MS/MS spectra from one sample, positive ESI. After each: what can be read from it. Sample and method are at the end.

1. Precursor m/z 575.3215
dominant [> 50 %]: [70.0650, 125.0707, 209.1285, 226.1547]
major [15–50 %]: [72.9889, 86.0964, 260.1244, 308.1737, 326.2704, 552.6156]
Low-mass fragments fit 125.0707 C6H9N2O+, 86.0964 C5H12N+, 70.0650 C4H8N+. RT 6.1 min. Energy setting: 50.

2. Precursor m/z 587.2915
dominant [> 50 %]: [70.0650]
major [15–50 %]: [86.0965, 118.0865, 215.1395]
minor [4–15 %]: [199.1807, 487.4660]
Low-mass fragments fit 118.0865 C5H12NO2+, 86.0965 C5H12N+, 70.0650 C4H8N+. RT 5.9 min. Energy setting: 50.

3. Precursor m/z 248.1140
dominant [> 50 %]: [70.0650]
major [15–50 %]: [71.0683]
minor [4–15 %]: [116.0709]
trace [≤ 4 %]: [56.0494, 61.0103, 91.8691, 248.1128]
Tentatively Methionylproline, CSCCC(N)C(=O)N1CCCC1C(=O)O or a related isomer (C10H18N2O3S, [M+H]+). Likely class: Carboxylic acids and derivatives. What was isolated is the M+1 isotope of that ion. RT 5.8 min. Energy setting: 50.

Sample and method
Organism or sample type: Escherichia coli
Mass spectrometer: Thermo Orbitrap Exploris 240
Treatment: untreated growth control
Time: 0 h
Material: culture supernatant
Strain: clinical isolate
Data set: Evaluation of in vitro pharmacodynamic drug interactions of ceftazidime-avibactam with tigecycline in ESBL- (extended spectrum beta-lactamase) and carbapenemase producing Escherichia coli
